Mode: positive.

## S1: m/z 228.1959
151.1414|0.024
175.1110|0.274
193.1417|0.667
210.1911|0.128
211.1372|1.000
The ion is C13H26NO2+. A better scan would help confirm this. Much of the strong signal is not assigned to this ion. Retention 6.6 min.

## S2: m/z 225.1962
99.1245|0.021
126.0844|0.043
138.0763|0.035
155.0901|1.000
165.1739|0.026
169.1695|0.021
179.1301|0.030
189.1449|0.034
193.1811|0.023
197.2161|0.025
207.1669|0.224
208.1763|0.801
The ion is C13H25N2O+. A better scan would help confirm this. Much of the strong signal is not assigned to this ion. Retention 6.9 min.

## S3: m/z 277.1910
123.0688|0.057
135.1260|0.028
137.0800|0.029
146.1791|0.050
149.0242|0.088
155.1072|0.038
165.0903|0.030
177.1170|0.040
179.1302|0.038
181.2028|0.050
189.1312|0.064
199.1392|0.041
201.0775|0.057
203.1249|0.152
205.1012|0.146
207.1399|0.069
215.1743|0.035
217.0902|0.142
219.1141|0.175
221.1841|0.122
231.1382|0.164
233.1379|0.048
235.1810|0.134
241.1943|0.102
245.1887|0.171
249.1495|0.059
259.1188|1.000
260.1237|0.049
Tentative composition C16H25N2O2+. A better scan would help confirm this. Retention 6.6 min.

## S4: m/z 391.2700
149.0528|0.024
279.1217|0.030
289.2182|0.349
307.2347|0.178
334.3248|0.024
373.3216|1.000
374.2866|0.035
The ion is C21H35N4O3+. A better scan would help confirm this. Much of the strong signal is not assigned to this ion. Retention 6.6 min.

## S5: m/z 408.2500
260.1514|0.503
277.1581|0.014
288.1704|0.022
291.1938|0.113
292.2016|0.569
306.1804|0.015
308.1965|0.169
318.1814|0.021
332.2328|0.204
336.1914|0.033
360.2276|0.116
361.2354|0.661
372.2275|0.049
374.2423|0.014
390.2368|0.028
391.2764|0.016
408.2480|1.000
Candidate ion formulas, none certain: C21H34N3O5+ (score 0.29, explains 98%). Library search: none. Retention 7.1 min.

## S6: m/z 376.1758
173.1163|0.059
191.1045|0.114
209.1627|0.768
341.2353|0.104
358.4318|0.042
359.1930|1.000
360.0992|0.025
Tentative composition C20H26NO6+. A better scan would help confirm this. Much of the strong signal is not assigned to this ion. Retention 6.4 min.

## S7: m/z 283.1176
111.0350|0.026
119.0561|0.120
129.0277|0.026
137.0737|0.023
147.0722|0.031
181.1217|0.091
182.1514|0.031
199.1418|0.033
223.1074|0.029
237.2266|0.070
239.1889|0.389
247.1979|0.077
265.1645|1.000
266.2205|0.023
Tentative composition C14H19O6+. A better scan would help confirm this. Much of the strong signal is not assigned to this ion. Retention 6.5 min.

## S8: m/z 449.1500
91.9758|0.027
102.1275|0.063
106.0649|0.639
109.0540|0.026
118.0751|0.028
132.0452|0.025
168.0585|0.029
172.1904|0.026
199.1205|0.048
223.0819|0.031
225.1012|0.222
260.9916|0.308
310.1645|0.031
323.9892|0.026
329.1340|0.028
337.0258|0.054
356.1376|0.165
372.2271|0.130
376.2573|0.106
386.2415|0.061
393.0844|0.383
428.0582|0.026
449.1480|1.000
By mass alone: 106.0649 C7H8N+, 102.1275 C6H16N+. No formula scored well. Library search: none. Retention 7.0 min.

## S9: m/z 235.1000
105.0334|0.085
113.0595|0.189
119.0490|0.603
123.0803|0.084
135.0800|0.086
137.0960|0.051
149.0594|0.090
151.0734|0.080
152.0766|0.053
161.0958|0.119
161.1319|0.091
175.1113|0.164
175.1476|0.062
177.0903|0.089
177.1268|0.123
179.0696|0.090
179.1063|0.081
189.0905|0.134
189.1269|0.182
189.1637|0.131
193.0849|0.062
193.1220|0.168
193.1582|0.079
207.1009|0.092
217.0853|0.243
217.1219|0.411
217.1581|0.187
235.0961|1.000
By mass alone: 161.1319 C12H17+. No formula scored well. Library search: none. Retention 6.4 min.

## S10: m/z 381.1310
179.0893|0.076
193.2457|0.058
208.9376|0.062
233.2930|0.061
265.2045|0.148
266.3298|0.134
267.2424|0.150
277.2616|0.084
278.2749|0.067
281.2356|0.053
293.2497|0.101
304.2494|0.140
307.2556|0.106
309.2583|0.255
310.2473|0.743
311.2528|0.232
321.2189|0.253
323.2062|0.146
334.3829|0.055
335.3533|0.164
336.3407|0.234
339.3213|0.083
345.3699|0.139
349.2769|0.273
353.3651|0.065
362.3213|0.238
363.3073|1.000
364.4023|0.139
Tentative composition C20H22NaO6+. Another ion of the same compound would help confirm this. Retention 6.5 min.

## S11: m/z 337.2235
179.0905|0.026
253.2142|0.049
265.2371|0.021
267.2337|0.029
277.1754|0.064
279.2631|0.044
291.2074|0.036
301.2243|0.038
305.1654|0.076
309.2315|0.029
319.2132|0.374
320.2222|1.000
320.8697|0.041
Precursor loses H2O to 319.2132. Candidate ion formulas, none certain: C17H29N4O3+ (score 0.77, explains 59%). The first would be C17H28N4O3 as [M+H]+. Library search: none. Retention 6.3 min.

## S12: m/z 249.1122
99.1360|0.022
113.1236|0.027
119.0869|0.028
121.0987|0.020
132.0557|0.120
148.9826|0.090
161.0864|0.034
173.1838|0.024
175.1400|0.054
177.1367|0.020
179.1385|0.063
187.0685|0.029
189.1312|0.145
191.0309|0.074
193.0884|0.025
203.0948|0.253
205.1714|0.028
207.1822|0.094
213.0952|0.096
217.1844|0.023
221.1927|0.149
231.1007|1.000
Tentative composition C14H17O4+. (p = 0.82). Retention 7.1 min.
Peaks:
  231.1007 C14H15O3+ (loss of H2O)
  132.0557 C9H8O+•

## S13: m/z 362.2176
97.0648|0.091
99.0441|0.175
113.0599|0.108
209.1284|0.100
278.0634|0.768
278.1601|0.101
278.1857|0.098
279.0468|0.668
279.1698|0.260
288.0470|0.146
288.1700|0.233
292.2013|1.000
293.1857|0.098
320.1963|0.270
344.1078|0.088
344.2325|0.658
Tentative composition C17H32NO7+. The call may need more than this one scan. Retention 7.2 min.

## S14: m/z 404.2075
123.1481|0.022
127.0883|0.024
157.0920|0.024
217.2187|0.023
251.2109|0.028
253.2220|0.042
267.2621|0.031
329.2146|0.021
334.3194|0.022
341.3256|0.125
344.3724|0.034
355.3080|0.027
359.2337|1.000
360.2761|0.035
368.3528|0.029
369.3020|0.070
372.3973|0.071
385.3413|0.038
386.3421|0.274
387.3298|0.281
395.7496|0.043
The ion is C22H30NO6+. A better scan would help confirm this. Much of the strong signal is not assigned to this ion. Retention 6.5 min.

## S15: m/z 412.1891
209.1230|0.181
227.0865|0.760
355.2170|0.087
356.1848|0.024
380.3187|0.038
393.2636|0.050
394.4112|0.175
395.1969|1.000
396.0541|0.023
Tentative composition C21H31ClNO5+. A better scan would help confirm this. Much of the strong signal is not assigned to this ion. Retention 6.9 min.

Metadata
Species: Homo sapiens
Acquired on: LTQ Orbitrap Velos
Preparation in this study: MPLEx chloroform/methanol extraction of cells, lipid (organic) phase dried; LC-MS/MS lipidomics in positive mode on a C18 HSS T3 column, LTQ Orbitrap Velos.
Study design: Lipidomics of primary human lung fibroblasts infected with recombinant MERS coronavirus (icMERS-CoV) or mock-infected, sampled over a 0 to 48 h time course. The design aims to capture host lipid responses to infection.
Run details: method: lipidomics LC-MS/MS, HSST3 column, positive mode; material: primary lung fibroblasts; treatment: icMERS-CoV infection; time: 12 h
Study: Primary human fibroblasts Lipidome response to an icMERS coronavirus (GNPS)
